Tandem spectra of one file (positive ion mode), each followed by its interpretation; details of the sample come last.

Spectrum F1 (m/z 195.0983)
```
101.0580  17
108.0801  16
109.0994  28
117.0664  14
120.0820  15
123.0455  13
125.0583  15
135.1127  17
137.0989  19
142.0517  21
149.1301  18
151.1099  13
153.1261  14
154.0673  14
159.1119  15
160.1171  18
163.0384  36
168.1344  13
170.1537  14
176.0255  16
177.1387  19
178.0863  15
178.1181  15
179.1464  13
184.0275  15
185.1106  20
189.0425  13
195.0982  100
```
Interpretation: By mass alone: 135.1127 C5H15N2O2+. No confident formula. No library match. RT = 246 s

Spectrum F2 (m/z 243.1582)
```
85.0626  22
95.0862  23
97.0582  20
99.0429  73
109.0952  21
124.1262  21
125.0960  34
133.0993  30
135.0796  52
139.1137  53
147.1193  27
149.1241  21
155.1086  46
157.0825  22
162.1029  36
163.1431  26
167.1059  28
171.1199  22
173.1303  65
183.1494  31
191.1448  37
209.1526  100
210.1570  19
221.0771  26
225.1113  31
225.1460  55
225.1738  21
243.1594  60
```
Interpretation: Ion formula probably C13H23O4+. A better scan would help confirm this. Much of the strong signal is not assigned to this ion. RT = 247 s

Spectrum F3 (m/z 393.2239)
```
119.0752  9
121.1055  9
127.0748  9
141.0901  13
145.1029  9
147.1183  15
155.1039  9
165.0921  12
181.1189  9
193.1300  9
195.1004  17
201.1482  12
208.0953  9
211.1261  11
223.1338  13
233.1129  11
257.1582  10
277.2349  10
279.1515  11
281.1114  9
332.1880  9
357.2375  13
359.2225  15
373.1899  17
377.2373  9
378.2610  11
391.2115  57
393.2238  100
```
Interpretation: Ion formula probably C20H34NaO6+. A better scan would help confirm this. RT = 249 s

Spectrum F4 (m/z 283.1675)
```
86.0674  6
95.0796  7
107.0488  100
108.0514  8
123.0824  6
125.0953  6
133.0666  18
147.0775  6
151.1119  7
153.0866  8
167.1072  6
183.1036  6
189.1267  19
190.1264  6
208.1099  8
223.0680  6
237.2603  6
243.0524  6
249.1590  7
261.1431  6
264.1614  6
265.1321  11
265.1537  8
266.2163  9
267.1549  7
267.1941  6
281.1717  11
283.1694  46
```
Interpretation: Ion formula probably C17H24NaO2+. Estimated probability 0.57. RT = 247 s.
Peak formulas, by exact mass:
m/z 283.1694 C17H24NaO2+ precursor
m/z 189.1267 C13H17O+ (loss of C4H7NaO)
m/z 167.1072 C10H15O2+ (loss of C7H9Na)
m/z 151.1119 C10H15O+ (loss of C7H9NaO)
m/z 147.0775 C8H12NaO+ (loss of C9H12O)
m/z 125.0953 C8H13O+ (loss of C9H11NaO)
m/z 107.0488 C7H7O+ (loss of C10H17NaO)

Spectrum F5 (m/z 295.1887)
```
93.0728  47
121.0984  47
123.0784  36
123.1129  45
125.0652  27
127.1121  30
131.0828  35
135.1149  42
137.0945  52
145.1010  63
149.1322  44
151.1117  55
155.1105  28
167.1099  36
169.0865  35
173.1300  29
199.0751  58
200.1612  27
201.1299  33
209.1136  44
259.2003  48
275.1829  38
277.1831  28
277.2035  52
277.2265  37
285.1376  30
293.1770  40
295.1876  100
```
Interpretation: Ion formula probably C15H28NaO4+. Much of the strong signal is not assigned to this ion. RT = 256 s

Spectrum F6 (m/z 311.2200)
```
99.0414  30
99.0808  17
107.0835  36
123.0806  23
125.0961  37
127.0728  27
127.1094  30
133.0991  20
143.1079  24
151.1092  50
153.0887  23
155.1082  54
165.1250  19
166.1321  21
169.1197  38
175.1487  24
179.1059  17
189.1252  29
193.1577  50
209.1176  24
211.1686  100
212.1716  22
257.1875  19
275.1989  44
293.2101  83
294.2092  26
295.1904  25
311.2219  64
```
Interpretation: Ion formula probably C18H31O4+. A better scan would help confirm this. RT = 251 s

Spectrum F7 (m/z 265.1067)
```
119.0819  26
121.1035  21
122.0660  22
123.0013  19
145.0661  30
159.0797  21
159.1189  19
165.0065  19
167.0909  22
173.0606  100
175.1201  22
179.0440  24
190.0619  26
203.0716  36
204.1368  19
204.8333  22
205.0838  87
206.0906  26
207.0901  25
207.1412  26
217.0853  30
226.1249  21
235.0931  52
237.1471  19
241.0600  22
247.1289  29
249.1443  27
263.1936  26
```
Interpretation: Ion formula probably C14H17O5+. Much of the strong signal is not assigned to this ion. RT = 244 s

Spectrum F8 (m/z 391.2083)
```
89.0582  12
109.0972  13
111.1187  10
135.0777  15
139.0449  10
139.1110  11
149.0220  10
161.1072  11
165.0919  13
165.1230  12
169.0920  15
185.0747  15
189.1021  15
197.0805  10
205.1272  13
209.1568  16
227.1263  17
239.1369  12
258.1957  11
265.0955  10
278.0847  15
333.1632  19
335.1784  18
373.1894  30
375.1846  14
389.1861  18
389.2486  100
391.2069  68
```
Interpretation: By mass alone: 165.1230 C6H17N2O3+, 165.0919 C10H13O2+, 161.1072 C10H13N2+. No confident formula. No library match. RT = 245 s

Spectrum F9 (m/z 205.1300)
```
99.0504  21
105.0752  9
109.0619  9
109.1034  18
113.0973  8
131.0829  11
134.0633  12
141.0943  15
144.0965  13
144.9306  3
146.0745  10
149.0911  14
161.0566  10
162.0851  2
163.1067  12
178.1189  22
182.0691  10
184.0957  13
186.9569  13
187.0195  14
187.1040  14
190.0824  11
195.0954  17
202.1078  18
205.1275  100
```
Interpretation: Mass differences fit HCN to 178.1189. By mass alone: 163.1067 C6H15N2O3+, 149.0911 C5H13N2O3+. No confident formula. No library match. RT = 255 s

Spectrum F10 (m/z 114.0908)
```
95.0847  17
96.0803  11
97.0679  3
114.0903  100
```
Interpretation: Ion formula probably C6H12NO+. A better scan would help confirm this. RT = 255 s

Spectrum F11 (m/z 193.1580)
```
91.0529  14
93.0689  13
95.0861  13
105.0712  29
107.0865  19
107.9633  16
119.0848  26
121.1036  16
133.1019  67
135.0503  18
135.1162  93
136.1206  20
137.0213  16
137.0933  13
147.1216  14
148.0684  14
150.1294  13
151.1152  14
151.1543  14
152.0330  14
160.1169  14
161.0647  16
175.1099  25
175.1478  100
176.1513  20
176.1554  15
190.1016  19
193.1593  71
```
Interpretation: The ion is C13H21O+. RT = 255 s

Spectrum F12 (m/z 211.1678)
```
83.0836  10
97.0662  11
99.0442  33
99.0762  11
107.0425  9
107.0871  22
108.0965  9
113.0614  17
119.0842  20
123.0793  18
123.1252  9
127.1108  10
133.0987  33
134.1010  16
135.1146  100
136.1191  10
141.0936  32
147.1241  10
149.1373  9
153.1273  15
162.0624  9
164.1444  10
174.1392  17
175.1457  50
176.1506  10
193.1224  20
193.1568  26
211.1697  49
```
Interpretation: Mass differences fit H2O to 193.1568, 2 H2O to 175.1457. By mass alone: 164.1444 C11H18N+. No confident formula. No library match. RT = 253 s

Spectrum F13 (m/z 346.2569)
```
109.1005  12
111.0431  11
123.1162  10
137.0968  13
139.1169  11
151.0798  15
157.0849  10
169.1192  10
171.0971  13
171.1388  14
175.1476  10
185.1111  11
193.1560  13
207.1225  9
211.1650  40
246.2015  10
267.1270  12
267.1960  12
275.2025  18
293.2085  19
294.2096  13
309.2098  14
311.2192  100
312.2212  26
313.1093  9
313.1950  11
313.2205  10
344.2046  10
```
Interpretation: Ion formula probably C18H36NO5+. A better scan would help confirm this. RT = 252 s

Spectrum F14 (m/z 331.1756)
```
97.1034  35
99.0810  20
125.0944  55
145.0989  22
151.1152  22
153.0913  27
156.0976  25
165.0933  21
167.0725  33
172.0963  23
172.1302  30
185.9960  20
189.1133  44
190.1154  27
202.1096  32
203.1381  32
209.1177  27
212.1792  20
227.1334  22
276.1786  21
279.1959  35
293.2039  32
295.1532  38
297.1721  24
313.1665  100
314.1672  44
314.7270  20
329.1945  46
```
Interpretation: Mass differences fit 2 H2O to 295.1532. By mass alone: 99.0810 C6H11O+. No confident formula. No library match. RT = 242 s

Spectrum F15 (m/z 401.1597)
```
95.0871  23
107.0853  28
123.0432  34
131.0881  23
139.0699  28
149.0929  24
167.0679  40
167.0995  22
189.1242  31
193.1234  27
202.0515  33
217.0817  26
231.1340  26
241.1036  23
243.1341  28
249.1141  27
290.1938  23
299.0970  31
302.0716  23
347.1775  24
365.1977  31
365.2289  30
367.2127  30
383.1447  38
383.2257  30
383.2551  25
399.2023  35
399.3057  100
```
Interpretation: Ion formula probably C22H25O7+. A better scan would help confirm this. Much of the strong signal is not assigned to this ion. RT = 243 s

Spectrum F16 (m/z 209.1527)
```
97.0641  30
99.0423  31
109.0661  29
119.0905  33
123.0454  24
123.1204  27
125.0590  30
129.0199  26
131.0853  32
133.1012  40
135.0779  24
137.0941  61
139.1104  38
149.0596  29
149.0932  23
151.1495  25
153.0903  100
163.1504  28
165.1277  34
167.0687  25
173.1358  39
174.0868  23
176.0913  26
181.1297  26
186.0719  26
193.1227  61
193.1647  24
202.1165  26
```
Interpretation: Mass differences fit C4H8 to 153.0903. By mass alone: 133.1012 C10H13+. No confident formula. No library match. RT = 247 s

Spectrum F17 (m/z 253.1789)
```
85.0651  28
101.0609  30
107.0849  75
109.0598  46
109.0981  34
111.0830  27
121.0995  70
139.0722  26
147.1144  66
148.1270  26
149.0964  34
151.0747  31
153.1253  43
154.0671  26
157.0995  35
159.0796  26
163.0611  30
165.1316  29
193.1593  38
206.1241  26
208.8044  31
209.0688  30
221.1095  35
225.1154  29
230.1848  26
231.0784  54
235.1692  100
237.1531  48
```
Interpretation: Ion formula probably C15H25O3+. Much of the strong signal is not assigned to this ion. RT = 253 s

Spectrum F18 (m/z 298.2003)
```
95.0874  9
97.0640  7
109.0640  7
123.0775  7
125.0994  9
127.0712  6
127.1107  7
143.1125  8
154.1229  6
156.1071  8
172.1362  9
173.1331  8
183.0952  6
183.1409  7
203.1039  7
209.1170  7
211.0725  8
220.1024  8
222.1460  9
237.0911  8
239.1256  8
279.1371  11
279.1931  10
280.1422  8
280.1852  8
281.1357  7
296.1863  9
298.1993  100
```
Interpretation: Ion formula probably C16H28NO4+. A better scan would help confirm this. RT = 249 s

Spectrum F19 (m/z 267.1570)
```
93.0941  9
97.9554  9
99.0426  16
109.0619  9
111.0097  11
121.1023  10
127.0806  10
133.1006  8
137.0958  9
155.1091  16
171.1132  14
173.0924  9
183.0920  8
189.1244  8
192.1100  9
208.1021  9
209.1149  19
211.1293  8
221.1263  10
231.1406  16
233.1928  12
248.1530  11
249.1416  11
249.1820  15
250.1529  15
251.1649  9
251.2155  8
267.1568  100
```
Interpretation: Ion formula probably C13H24NaO4+. A better scan would help confirm this. RT = 247 s

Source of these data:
Listed for the study as a whole: Homo sapiens, environmental samples
Acquired on: maXis
Preparation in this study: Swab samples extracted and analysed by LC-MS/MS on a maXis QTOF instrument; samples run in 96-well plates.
Material: house wall surface
Data set: Amazon skin and environmental samples
